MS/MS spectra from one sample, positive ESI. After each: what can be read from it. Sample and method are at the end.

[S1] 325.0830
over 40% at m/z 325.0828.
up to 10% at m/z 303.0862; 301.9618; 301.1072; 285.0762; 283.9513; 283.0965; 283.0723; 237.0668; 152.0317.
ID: Precursor loses C2H2O to 283.0723. Formula: undetermined. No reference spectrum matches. Energy setting: 20.

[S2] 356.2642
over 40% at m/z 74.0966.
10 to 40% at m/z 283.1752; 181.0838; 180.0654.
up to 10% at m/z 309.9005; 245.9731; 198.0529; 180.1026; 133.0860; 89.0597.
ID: Tentative composition C16H38NO7+. (p = 0.80). Energy setting: 20.
Annotated peaks: 283.1752 = C12H27O7+ loss of C4H11N; 180.1026 = C10H14NO2+ loss of C6H24O5; 133.0860 = C6H13O3+; 89.0597 = C4H9O2+

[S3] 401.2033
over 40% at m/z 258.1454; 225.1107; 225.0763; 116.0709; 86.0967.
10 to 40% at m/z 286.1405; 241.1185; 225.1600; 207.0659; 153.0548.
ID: C17H29N4O7+; most likely C17H28N4O7 as [M+H]+. No structure assigned. This scan alone may not settle the call. (p = 0.90). Energy setting: 20.
Annotated peaks: 286.1405 = C12H20N3O5+ loss of C5H9NO2; 258.1454 = C11H20N3O4+ loss of C6H9NO3; 241.1185 = C11H17N2O4+ loss of C6H12N2O3; 225.1600 = C12H21N2O2+ loss of C5H8N2O5; 225.1107 = C10H15N3O3+•; 225.0763 = C11H13O5+ loss of C6H16N4O2; 153.0548 = C8H9O3+; 116.0709 = C5H10NO2+; 86.0967 = C5H12N+

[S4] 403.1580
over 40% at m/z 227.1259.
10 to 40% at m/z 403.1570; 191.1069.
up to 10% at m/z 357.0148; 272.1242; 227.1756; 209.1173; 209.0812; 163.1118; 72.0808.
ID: C16H28NaO10+; most likely C16H28O10 as [M+Na]+. No structure assigned. (p = 0.82). Energy setting: 20.
Annotated peaks: 403.1570 = C16H28NaO10+ precursor; 227.1259 = C10H20NaO4+ loss of C6H8O6; 209.1173 = C12H17O3+ loss of C4H11NaO7; 209.0812 = C11H13O4+ loss of C5H15NaO6; 191.1069 = C12H15O2+; 163.1118 = C11H15O+

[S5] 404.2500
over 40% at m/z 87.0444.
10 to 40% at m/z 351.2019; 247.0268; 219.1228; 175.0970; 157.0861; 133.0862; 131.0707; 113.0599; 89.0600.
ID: By mass alone: 157.0861 C8H13O3+, 133.0862 C6H13O3+, 131.0707 C6H11O3+, 113.0599 C6H9O2+, 89.0600 C4H9O2+, 87.0444 C4H7O2+. Formula: undetermined. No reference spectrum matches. Energy setting: 20.

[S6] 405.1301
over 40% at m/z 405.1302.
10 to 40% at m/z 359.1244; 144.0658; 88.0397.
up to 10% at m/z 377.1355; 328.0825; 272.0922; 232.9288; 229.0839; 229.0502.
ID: Precursor loses CO to 377.1355, CH2O2 to 359.1244. Candidate ion formulas, none certain: C19H21N2O8+ (57% of fragment height). If right, neutral C19H20N2O8, [M+H]+. If C19H21N2O8+: assigned ions: 377.1355 C18H21N2O7+, 359.1244 C18H19N2O6+, 328.0825 C17H14NO6+, 272.0922 C15H14NO4+, 229.0502 C13H9O4+, 144.0658 C6H10NO3+, 88.0397 C3H6NO2+. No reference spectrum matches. Energy setting: 20.

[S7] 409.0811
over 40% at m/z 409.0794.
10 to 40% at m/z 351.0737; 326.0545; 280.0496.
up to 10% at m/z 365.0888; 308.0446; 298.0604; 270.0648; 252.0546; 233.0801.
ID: Likely iron adduct ion: FeC14H25O10+. This scan alone may not settle the call. (p = 0.73). Energy setting: 20.

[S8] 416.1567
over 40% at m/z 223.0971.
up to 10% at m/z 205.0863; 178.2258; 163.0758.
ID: Candidate ion formulas, none certain: C18H26NO10+ (66% of fragment height). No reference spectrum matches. Energy setting: 20.

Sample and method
Source given for the study: Homo sapiens
Project: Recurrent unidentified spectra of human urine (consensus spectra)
